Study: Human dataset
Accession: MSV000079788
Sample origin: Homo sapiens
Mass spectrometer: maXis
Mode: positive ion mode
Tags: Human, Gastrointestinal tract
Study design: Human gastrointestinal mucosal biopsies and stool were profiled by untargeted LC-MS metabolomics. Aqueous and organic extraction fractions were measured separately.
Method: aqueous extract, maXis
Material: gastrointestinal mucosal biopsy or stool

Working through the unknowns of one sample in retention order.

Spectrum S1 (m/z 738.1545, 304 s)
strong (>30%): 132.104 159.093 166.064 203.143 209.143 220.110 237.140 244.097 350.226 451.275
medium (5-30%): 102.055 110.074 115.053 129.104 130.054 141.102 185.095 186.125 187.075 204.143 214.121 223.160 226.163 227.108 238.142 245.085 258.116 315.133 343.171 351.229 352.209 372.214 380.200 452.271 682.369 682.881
By mass alone: 102.055 C4H8NO2+.

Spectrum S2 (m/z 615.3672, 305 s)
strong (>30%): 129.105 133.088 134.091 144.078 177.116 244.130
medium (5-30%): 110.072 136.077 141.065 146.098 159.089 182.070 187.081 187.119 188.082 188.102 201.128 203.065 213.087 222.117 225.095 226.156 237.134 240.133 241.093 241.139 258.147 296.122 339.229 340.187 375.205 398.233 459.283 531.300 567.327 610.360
By mass alone: 141.065 C6H9N2O2+.

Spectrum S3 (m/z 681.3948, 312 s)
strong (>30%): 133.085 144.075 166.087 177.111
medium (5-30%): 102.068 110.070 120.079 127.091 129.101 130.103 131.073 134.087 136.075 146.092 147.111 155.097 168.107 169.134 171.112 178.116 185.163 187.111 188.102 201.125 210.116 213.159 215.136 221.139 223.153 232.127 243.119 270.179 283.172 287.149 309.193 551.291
By mass alone: 169.134 C9H17N2O+, 110.070 C5H8N3+.

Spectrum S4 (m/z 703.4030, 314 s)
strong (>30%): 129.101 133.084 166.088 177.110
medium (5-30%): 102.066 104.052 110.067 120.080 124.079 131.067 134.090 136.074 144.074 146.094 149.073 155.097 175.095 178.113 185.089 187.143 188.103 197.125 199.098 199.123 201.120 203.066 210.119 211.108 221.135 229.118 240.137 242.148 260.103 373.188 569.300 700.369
By mass alone: 120.080 C8H10N+.

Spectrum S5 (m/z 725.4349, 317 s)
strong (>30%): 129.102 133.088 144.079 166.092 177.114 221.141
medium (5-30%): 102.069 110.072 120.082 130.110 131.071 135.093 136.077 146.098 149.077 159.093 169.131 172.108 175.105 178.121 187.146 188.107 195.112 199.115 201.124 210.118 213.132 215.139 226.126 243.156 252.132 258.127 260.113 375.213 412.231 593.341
By mass alone: 129.102 C6H13N2O+.

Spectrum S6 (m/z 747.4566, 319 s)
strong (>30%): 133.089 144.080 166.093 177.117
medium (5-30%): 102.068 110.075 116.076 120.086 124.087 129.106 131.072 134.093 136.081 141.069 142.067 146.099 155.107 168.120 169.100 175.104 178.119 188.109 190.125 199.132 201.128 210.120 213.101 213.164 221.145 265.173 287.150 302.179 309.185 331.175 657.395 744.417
By mass alone: 155.107 C9H15O2+, 144.080 C10H10N+, 141.069 C11H9+.

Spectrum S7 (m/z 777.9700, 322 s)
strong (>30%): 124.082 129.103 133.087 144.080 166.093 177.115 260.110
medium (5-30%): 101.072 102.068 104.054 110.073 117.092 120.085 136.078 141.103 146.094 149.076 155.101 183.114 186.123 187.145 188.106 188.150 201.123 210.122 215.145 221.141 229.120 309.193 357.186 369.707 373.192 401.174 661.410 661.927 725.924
By mass alone: 144.080 C10H10N+, 141.103 C7H13N2O+.

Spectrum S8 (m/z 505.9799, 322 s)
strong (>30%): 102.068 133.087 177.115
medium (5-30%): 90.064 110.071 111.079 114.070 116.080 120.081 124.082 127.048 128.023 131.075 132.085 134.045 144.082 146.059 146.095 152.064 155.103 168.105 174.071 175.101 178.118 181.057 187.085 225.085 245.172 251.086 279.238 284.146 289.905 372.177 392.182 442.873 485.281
By mass alone: 146.095 C10H12N+, 120.081 C8H10N+.

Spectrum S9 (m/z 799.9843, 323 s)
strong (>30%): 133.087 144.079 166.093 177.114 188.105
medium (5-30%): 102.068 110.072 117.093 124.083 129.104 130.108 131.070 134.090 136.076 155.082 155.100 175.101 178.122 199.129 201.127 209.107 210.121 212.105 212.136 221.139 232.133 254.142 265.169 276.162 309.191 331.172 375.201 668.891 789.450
By mass alone: 136.076 C8H10NO+, 131.070 C6H11O3+.

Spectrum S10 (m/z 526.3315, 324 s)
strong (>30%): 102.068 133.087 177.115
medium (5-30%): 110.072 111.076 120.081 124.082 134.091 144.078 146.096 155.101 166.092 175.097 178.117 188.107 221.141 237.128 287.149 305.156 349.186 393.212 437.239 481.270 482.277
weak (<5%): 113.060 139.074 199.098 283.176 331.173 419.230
By mass alone: 146.096 C10H12N+, 120.081 C8H10N+.

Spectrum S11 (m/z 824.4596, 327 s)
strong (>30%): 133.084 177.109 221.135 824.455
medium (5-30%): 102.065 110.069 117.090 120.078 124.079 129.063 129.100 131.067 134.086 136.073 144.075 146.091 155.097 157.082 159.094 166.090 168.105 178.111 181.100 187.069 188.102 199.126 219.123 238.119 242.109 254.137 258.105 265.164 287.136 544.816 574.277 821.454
By mass alone: 146.091 C5H12N3O2+, 102.065 C3H8N3O+.

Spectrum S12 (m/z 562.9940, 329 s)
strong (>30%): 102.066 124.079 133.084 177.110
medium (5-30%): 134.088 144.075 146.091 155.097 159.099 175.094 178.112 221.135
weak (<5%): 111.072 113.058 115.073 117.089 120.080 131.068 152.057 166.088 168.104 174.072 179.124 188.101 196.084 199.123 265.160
By mass alone: 146.091 C5H12N3O2+, 144.075 C5H10N3O2+.

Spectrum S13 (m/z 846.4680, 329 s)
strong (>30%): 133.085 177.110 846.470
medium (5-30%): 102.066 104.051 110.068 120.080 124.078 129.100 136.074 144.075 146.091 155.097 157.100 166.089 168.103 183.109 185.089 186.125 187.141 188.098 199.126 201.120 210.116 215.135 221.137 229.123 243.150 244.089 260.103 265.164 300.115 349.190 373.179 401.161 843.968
By mass alone: 157.100 C12H13+, 144.075 C5H10N3O2+, 120.080 C8H10N+.

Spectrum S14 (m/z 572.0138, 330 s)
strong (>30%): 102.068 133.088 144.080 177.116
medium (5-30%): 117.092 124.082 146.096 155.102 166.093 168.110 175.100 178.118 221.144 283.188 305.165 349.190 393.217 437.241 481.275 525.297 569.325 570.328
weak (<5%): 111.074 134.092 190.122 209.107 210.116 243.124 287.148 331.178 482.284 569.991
By mass alone: 146.096 C10H12N+, 144.080 C10H10N+.

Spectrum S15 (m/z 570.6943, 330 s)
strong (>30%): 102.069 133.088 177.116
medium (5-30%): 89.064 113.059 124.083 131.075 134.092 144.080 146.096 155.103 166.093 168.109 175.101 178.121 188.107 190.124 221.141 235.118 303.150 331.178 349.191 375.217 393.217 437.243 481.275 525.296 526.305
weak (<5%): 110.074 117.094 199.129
By mass alone: 146.096 C10H12N+, 144.080 C10H10N+.
